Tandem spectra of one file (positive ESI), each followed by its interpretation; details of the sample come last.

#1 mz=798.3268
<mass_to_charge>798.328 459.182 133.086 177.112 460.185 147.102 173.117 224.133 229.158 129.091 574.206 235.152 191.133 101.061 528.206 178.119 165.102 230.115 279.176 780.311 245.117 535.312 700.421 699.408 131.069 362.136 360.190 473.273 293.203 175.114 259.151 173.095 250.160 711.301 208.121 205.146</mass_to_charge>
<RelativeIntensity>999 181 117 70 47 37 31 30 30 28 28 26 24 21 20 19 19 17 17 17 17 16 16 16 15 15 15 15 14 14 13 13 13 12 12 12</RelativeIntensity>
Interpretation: Ion C35H49N7NaO13+, likely [M+Na]+ of C35H49N7O13; structure open. This ion alone may not settle the call. Elutes at 7.2 min.
Fragment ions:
- 798.328: precursor
- 711.301: C34H43N6O11+
- 250.160: C18H20N+
- 245.117: C15H17O3+
- 229.158: C14H19N3+•
- 205.146: C11H17N4+
- 178.119: C6H16N3O3+
- 173.117: C9H17O3+
- 173.095: C12H13O+
- 165.102: C9H13N2O+
- 147.102: C7H15O3+
- 133.086: C6H13O3+
- 129.091: C7H13O2+

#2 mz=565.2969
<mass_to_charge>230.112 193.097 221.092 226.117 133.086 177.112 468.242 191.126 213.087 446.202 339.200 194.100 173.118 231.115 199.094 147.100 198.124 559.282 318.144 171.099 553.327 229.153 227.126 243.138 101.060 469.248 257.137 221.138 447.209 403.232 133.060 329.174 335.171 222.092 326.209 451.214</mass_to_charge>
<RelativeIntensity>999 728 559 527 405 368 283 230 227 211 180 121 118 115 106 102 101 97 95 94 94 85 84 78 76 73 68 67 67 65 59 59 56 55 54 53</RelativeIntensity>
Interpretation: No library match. Formula: undetermined. By mass alone: 133.086 C6H13O3+, 101.060 C5H9O2+. Elutes at 7.2 min.

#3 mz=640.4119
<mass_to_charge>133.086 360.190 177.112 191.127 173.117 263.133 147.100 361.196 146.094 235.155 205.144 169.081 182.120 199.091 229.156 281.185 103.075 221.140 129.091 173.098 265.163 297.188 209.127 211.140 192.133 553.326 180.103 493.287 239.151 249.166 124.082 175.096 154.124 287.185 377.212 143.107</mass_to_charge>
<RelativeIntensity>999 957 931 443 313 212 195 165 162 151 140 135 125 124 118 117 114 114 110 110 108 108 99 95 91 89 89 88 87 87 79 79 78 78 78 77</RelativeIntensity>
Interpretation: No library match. Formula: undetermined. By mass alone: 173.117 C9H17O3+, 143.107 C8H15O2+, 133.086 C6H13O3+, 129.091 C7H13O2+, 103.075 C5H11O2+. Elutes at 7.2 min.

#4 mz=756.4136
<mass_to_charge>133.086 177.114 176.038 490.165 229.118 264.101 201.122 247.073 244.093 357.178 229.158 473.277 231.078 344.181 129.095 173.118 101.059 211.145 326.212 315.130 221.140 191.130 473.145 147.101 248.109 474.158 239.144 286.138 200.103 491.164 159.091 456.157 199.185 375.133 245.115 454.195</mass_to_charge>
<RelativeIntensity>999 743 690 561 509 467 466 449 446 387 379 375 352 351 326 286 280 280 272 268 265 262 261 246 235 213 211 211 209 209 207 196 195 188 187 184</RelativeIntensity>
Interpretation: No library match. Formula: undetermined. By mass alone: 173.118 C9H17O3+, 159.091 C10H11N2+, 133.086 C6H13O3+. Elutes at 7.3 min.

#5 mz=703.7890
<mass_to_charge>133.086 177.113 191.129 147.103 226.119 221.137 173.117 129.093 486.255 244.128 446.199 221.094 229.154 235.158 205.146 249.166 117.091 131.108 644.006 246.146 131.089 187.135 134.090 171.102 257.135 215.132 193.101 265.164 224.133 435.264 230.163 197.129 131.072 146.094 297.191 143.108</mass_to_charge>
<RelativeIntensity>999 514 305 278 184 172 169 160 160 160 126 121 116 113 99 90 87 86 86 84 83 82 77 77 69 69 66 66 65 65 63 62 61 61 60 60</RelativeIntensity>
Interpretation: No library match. Formula: undetermined. By mass alone: 171.102 C9H15O3+, 133.086 C6H13O3+. Elutes at 7.3 min.

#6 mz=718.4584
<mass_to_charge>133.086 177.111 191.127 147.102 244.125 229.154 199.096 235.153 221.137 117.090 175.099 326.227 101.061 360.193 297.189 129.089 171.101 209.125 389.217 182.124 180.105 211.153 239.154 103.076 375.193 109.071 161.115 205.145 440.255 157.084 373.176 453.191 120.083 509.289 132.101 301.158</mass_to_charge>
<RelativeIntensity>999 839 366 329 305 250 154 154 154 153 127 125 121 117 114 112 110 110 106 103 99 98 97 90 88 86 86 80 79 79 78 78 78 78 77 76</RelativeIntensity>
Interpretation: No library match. Formula: undetermined. By mass alone: 147.102 C7H15O3+, 133.086 C6H13O3+, 103.076 C5H11O2+. Elutes at 7.3 min.

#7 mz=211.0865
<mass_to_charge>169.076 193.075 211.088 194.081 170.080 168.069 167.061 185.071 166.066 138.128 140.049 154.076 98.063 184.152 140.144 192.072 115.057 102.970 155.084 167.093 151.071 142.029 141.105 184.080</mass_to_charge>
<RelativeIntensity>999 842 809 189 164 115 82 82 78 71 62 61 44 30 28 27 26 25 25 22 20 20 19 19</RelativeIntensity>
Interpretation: Tentatively 1-acetyl beta carboline, CC(=O)c1nccc2c1[nH]c1ccccc12 (C13H10N2O, [M+H]+). The call may need more than this one scan. Elutes at 7.3 min.
Fragment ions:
- 211.088: precursor
- 193.075: C13H9N2+
- 185.071: C11H9N2O+
- 169.076: C11H9N2+
- 168.069: C11H8N2+•
- 167.061: C11H7N2+
- 140.049: C10H6N+
Ranked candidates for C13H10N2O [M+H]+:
- 62% 1-acetyl beta carboline, CC(=O)c1nccc2c1[nH]c1ccccc12
- 38% other

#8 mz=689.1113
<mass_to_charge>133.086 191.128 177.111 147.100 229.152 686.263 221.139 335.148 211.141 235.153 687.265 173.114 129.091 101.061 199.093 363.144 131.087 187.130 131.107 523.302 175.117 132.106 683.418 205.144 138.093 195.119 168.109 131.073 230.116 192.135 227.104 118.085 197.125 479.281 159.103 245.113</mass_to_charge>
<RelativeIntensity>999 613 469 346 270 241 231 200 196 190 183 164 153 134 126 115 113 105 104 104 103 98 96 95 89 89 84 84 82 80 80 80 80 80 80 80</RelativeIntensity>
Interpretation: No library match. Formula: undetermined. By mass alone: 133.086 C6H13O3+, 131.107 C7H15O2+. Elutes at 7.3 min.

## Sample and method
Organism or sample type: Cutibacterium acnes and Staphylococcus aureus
Mass spectrometer: maXis
Material: culture XAD16 extract
Method: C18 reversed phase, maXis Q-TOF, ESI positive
Strain: KPA171202 and JE2
Medium: BHI with XAD16
Setting: anaerobic
Treatment: coculture
Extract: methanol-water (4:1)
Study: C.acnes and S.aureus BHI coculture Pre XAD
MassIVE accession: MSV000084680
